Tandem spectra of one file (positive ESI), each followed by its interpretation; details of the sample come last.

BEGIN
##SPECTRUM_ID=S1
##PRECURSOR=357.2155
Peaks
226.121 ... 776,
201.125 ... 399 C9H17N2O3+ loss of C7H12N2O2,
197.129 ... 345 C10H17N2O2+ loss of C6H12N2O3,
183.114 ... 394 C9H15N2O2+ loss of C7H14N2O3,
181.062 ... 431 C8H9N2O3+ loss of C8H20N2O2,
129.104 ... 1000 C6H13N2O+,
115.088 ... 389 C5H11N2O+,
86.098 ... 398 C5H12N+,
84.082 ... 435 C5H10N+,
84.045 ... 406 C4H6NO+
END
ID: Tentative composition C16H29N4O5+. Retention 2.9 min.

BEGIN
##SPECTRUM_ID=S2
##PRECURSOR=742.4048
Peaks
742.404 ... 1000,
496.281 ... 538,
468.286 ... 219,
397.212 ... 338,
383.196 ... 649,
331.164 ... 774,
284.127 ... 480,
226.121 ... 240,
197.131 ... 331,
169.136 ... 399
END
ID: Tentatively CCC(C)C(NC(=O)C(CCC(=O)O)NC(=O)CNC(=O)C1CCCN1C(=O)C(N)C(C)C)C(=O)NC(C(=O)NC(CCC(=O)O)C(=O)O)C(C)C or a related isomer (C33H55N7O12, [M+H]+). Retention 3.2 min.
Structure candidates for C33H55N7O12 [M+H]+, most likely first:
CCC(C)C(NC(=O)C(CCC(=O)O)NC(=O)CNC(=O)C1CCCN1C(=O)C(N)C(C)C)C(=O)NC(C(=O)NC(CCC(=O)O)C(=O)O)C(C)C: 29%
none of these: 71%

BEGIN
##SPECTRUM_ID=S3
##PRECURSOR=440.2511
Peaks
244.131 ... 733,
217.121 ... 574,
215.140 ... 467 C10H19N2O3+,
211.144 ... 1000 C11H19N2O2+,
185.166 ... 644 C10H21N2O+,
156.077 ... 361 C6H10N3O2+,
147.077 ... 348 C5H11N2O3+,
129.104 ... 729 C6H13N2O+,
127.087 ... 364 C6H11N2O+,
110.072 ... 509 C5H8N3+
END
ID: C20H34N5O6+; most likely C20H33N5O6 as [M+H]+. No structure assigned. This scan alone may not settle the call. Retention 3.2 min.
Structure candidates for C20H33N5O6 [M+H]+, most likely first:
CCC(C)C(NC(=O)C1CCCN1C(=O)C1CCCN1C(=O)C(N)CC(N)=O)C(=O)O (in silico): 6%
CC(C)CC(NC(=O)C1CCCN1C(=O)C1CCCN1C(=O)C(N)CC(N)=O)C(=O)O (in silico): 4%
none of these: 90%

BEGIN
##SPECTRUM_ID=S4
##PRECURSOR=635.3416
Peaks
419.229 ... 55,
360.192 ... 50,
315.174 ... 144,
314.172 ... 1000,
296.161 ... 96 C14H22N3O4+,
277.086 ... 62,
245.128 ... 74 C14H17N2O2+,
217.121 ... 401,
211.144 ... 45 C11H19N2O2+,
183.150 ... 50 C10H19N2O+
END
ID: C30H47N6O9+; most likely C30H46N6O9 as [M+H]+. No structure assigned. Retention 3.3 min.
Structure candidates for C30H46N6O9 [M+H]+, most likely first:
CC(C)CC(NC(=O)C1CCCN1C(=O)C1CCC(=O)N1)C(=O)N1CCCC1C(=O)N1CCCC1C(=O)NC(C(=O)O)C(C)O (in silico): 10%
CCC(C)C(NC(=O)C1CCCN1C(=O)C1CCC(=O)N1)C(=O)N1CCCC1C(=O)N1CCCC1C(=O)NC(C(=O)O)C(C)O (in silico): 3%
none of these: 87%

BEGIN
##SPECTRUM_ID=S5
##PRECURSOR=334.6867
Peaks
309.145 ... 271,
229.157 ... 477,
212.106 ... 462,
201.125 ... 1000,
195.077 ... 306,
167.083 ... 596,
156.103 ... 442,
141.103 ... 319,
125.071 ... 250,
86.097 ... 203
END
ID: Low-mass fragments fit 86.097 C5H12N+. Retention 3.5 min.

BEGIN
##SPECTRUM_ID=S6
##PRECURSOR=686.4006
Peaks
686.400 ... 1000 C33H52N9O7+ precursor,
440.252 ... 149,
344.181 ... 177,
326.207 ... 160,
243.134 ... 115,
230.114 ... 136,
229.155 ... 286 C11H21N2O3+,
215.139 ... 133 C10H19N2O3+,
211.146 ... 197,
183.151 ... 134 C10H19N2O+
END
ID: Tentatively CCC(C)C(NC(=O)C1CCCN1C(=O)C(Cc1ccccc1)NC(=O)C1CCCN1C(=O)CNC(=O)C(N)CCCNC(=N)N)C(=O)O or a related isomer (C33H51N9O7, [M+H]+). Class: Polypeptides. This scan alone may not settle the call. Retention 3.6 min.
Structure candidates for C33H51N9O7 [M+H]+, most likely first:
CCC(C)C(NC(=O)C1CCCN1C(=O)C(Cc1ccccc1)NC(=O)C1CCCN1C(=O)CNC(=O)C(N)CCCNC(=N)N)C(=O)O: 59%
none of these: 41%

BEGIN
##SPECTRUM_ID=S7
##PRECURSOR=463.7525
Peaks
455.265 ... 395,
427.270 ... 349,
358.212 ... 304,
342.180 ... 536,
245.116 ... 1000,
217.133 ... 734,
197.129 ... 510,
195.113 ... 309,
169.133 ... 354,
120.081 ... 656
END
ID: No annotation. Retention 3.8 min.

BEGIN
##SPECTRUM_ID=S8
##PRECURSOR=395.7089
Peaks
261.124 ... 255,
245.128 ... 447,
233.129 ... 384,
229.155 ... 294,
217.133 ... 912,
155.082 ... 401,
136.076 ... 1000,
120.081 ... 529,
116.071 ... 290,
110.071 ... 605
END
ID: Low-mass fragments fit 116.071 C5H10NO2+. Retention 4.0 min.

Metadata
Source given for the study: environmental samples
Instrument: maXis
Preparation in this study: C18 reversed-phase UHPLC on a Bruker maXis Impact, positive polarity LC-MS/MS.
Material: bacterial isolate
Setting: cave
Data set: Cave Bacteria Metabolic Profiling
Keywords: Cave Bacteria
